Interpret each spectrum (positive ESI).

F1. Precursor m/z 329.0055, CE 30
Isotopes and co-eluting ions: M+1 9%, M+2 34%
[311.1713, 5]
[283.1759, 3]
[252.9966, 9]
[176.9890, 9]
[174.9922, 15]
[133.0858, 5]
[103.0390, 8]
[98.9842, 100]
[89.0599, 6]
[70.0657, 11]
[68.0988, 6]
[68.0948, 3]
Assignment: By mass alone: 103.0390 C4H7O3+, 89.0599 C4H9O2+, 70.0657 C4H8N+. No confident formula. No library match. It comes off at 5.8 min.

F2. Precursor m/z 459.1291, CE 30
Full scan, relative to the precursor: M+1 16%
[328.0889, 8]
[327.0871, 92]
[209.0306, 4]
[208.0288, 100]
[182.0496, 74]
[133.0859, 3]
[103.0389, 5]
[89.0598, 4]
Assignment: Losses from the precursor: C5H8O4 to 327.0871. Fragment formulas: 327.0871 C11H15N6O4S+, 208.0288 C7H6N5OS+, 182.0496 C6H8N5S+. [M+H]+ of C16H22N6O8S, probably CSc1nc(NC(=O)NC(C(=O)O)C(C)O)c2ncn(C3OC(CO)C(O)C3O)c2n1. Estimated probability 0.74. It comes off at 5.8 min.
Candidates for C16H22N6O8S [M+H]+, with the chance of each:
  CSc1nc(NC(=O)NC(C(=O)O)C(C)O)c2ncn(C3OC(CO)C(O)C3O)c2n1 0.74
  not listed 0.26

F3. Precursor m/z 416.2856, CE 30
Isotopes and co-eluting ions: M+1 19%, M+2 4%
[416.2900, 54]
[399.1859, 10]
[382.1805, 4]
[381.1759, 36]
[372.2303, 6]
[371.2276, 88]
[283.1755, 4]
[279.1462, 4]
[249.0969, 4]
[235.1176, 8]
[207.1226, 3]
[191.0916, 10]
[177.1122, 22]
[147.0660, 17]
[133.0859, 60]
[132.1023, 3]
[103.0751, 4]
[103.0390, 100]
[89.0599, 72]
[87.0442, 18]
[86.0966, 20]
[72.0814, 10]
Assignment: Losses from the precursor: C2H7N to 371.2276. By mass alone: 103.0390 C4H7O3+, 89.0599 C4H9O2+, 86.0966 C5H12N+. No confident formula. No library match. It comes off at 5.8 min.

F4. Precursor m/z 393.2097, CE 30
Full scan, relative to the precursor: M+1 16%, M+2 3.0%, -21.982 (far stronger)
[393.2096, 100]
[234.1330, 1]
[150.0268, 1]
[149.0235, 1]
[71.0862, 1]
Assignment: [M+Na]+ of C16H34O9, probably Octaethylene glycol, OCCOCCOCCOCCOCCOCCOCCOCCO. This ion alone may not settle the call. Estimated probability 0.85. It comes off at 5.9 min.

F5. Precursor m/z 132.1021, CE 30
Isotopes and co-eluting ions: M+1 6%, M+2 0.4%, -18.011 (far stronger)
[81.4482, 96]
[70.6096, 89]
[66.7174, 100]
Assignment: The ion is C6H14NO2+. This scan alone may not settle the call. Much of the strong signal is not assigned to this ion. It comes off at 5.8 min.

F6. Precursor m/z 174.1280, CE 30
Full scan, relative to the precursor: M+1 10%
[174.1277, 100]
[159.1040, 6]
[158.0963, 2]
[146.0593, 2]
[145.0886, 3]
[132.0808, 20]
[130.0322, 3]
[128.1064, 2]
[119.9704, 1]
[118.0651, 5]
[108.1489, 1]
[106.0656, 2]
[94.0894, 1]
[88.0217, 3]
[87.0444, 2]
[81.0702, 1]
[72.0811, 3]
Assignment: Losses from the precursor: C3H6 to 132.0808, C4H8 to 118.0651. Fragment formulas: 132.0808 C9H10N+, 118.0651 C8H8N+. Tentatively 2,2,4-Trimethyl-1,2-dihydroquinoline, CC1=CC(C)(C)Nc2ccccc21 (C12H15N, [M+H]+). Estimated probability 0.63. It comes off at 5.8 min.
Candidates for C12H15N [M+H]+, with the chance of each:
  2,2,4-Trimethyl-1,2-dihydroquinoline, CC1=CC(C)(C)Nc2ccccc21 0.63
  not listed 0.37

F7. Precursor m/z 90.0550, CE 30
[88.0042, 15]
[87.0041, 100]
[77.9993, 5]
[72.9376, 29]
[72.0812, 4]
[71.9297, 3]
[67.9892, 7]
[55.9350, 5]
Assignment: The ion is C3H8NO2+. Much of the strong signal is not assigned to this ion. The spectrum may be mixed. It comes off at 5.8 min.

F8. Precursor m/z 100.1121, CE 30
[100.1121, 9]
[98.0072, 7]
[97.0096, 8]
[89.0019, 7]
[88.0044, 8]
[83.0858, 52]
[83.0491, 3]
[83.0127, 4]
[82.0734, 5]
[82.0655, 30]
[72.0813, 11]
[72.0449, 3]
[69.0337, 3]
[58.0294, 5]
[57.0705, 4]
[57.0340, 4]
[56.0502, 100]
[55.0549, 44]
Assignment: Losses from the precursor: NH3 to 83.0858, C2H7N to 55.0549. Likely formula C6H13N ([M+H]+, ion C6H14N+). This scan alone may not settle the call. Estimated probability 0.93. The spectrum may be mixed. It comes off at 5.9 min.
Candidates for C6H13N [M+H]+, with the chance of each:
  Cyclohexylamine, NC1CCCCC1 0.19
  4-Methylpiperidine, CC1CCNCC1 0.08
  Hexamethyleneimine, C1CCCNCC1 0.03
  not listed 0.70

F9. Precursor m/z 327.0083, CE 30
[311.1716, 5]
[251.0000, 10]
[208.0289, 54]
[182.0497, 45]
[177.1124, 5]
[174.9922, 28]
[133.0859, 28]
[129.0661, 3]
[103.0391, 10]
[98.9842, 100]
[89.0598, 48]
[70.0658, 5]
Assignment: The ion is C9H19Cl3O4P+. The spectrum may be mixed. It comes off at 5.8 min.

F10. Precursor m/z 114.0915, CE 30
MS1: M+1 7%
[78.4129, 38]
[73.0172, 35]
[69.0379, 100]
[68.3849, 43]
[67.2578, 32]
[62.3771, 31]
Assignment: Tentative composition C6H12NO+. This scan alone may not settle the call. Much of the strong signal is not assigned to this ion. It comes off at 5.7 min.

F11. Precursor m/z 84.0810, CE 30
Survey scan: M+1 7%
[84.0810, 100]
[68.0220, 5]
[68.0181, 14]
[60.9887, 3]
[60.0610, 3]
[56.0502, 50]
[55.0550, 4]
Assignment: Losses from the precursor: C2H4 to 56.0502. The ion is C5H10N+. This scan alone may not settle the call. Estimated probability 0.98. It comes off at 5.7 min.
Candidates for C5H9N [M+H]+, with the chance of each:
  Pentanenitrile, CCCCC#N 0.29
  2-Methylbutyronitrile, CCC(C)C#N 0.03
  not listed 0.68

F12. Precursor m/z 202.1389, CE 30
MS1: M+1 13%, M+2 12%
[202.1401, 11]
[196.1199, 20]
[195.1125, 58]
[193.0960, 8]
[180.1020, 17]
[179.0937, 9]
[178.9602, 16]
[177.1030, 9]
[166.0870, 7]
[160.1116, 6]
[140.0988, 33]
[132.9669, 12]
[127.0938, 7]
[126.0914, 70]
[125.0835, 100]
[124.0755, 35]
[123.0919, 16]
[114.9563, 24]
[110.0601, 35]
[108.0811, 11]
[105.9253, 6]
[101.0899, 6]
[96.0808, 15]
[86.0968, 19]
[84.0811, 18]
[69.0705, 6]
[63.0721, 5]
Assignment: By mass alone: 96.0808 C6H10N+, 86.0968 C5H12N+, 84.0811 C5H10N+. No confident formula. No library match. It comes off at 5.8 min.

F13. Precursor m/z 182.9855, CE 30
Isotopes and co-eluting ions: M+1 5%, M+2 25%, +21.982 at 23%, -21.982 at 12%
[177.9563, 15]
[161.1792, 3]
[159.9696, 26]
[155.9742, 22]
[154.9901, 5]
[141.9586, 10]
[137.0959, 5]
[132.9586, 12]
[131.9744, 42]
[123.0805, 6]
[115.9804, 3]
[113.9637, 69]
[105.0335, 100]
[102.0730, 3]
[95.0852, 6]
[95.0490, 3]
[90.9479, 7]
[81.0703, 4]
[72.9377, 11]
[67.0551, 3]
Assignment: Likely inorganic or metal-containing ion. Estimated probability 0.80. It comes off at 5.8 min.

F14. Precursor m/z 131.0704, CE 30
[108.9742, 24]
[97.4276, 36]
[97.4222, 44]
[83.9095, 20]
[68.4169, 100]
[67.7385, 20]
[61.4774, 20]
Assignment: Tentative composition C6H11O3+. This scan alone may not settle the call. Much of the strong signal is not assigned to this ion. The spectrum may be mixed. It comes off at 5.8 min.

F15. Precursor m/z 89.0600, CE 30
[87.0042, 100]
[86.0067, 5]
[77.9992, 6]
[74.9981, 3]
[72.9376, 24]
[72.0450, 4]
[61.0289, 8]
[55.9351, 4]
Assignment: Likely formula C4H8O2 ([M+H]+, ion C4H9O2+). Much of the strong signal is not assigned to this ion. The spectrum may be mixed. It comes off at 5.9 min.

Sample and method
Acquired on: Thermo Scientific Q Exactive Plus
Accession: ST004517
